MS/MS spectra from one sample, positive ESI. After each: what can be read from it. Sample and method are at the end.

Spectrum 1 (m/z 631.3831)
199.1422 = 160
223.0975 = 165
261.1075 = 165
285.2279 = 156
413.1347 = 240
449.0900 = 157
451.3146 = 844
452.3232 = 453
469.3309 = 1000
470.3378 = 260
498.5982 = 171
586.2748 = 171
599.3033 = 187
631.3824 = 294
Ion formula probably C36H55O9+. Some main peaks are unassigned, so the spectrum may be mixed. Retention time: 4.8 min.

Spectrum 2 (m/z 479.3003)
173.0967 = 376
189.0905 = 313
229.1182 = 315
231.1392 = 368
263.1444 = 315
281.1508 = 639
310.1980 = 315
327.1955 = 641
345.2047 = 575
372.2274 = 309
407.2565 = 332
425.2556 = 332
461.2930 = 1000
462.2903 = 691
Ion formula probably C27H43O7+. Some main peaks are unassigned, so the spectrum may be mixed. Retention time: 3.4 min.

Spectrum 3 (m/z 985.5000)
245.1579 = 312
263.1628 = 672 <C16H23O3+>
375.2731 = 218 <C20H39O6+>
415.2990 = 365 <C30H39O+>
421.3090 = 494 <C29H41O2+>
424.3214 = 231
433.3083 = 558 <C30H41O2+>
439.3192 = 219 <C29H43O3+>
451.3217 = 1000 <C30H43O3+>
452.3268 = 253
469.3301 = 570 <C30H45O4+>
470.3360 = 314
551.3842 = 212
922.0099 = 471
Ion formula probably C49H77O20+. Estimated probability 0.57. Retention time: 4.4 min.
Structure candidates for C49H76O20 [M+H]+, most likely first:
CCOC(=O)C1OC(OC2CCC3(C)C(CCC4(C)C3CC=C3C5CC(C)(C)CCC5(C(=O)O)C(O)CC34C)C2(C)C=O)C(OC2OC(CO)C(O)C(O)C2O)C(OC2OCC(O)C(O)C2O)C1O, p=6%
CCOC(=O)C1OC(OC2CCC3(C)C(CCC4(C)C3CC=C3C5CC(C)(C)CC(C(=O)O)C5C(O)CC34C)C2(C)C=O)C(OC2OC(CO)C(O)C(O)C2O)C(OC2OCC(O)C(O)C2O)C1O, p=4%
C=C1CCC2(C(=O)OC3OC(CO)C(O)C(OC4OC(CO)C(O)C(O)C4O)C3OC(C)=O)CCC3(C)C(=CCC4C5(C)CCC(OC6OCC(O)C(O)C6O)C(C)(CO)C5CCC43C)C2C1(C)O (in silico), p=3%
something else, p=87%

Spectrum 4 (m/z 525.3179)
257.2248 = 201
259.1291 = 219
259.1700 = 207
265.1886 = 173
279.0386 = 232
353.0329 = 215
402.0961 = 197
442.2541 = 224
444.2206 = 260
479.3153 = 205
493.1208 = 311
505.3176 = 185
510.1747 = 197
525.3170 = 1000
Ion formula probably C30H46NaO6+. Retention time: 4.9 min.

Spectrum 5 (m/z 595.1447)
193.0892 = 69
215.1388 = 70
234.1941 = 82
241.1122 = 94
255.1441 = 67
259.0632 = 68
287.0542 = 1000 <C15H11O6+>
287.1172 = 72
288.0559 = 278
293.1568 = 88
313.1805 = 81
321.0319 = 69
389.1573 = 78
593.3317 = 152
Ion C30H27O13+, likely [M+H]+ of C30H26O13; structure open. Class: Flavonoids. Estimated probability 0.71. Retention time: 4.5 min.
Structure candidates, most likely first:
Cyanidin 3-O-(6-O-p-coumaroyl)glucoside, O=C(C=Cc1ccc(O)cc1)OCC1OC(Oc2cc3c(O)cc(O)cc3[o+]c2-c2ccc(O)c(O)c2)C(O)C(O)C1O as [M]+, p=13%
O=C(C=Cc1ccc(O)cc1)OCC1OC(Oc2cc3c(O)cc(=O)cc-3oc2-c2ccc(O)c(O)c2)C(O)C(O)C1O as [M+H]+, p=8%
buddlenoid A, O=C(C=Cc1ccc(O)cc1)OCC1OC(Oc2cc(O)c3c(=O)c(O)c(-c4ccc(O)cc4)oc3c2)C(O)C(O)C1O as [M+H]+, p=5%
something else, p=74%

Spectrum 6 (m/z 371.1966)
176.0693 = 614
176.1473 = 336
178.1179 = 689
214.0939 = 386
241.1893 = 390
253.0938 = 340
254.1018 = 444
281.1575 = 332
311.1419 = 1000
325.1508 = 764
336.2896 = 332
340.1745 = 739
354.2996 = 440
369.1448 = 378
Ion formula probably C21H27N2O4+. Some main peaks are unassigned, so the spectrum may be mixed. Retention time: 3.9 min.

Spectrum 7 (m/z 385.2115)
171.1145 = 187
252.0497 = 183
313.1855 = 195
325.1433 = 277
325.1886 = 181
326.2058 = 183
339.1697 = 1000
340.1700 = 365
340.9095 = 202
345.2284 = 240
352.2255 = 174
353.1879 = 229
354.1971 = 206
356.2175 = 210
Ion formula probably C22H29N2O4+. Retention time: 3.9 min.

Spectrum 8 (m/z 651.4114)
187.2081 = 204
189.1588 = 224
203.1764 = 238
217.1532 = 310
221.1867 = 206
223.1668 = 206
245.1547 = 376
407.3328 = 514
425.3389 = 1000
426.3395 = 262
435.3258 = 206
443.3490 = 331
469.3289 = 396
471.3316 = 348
Ion formula probably C36H59O10+. This scan alone may not settle the call. Retention time: 4.5 min.

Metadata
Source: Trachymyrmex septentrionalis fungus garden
Instrument: maXis
Run details: material: fungus garden; extract: dichloromethane/methanol; method: C18 reversed phase, ESI, maXis Q-TOF
Dataset: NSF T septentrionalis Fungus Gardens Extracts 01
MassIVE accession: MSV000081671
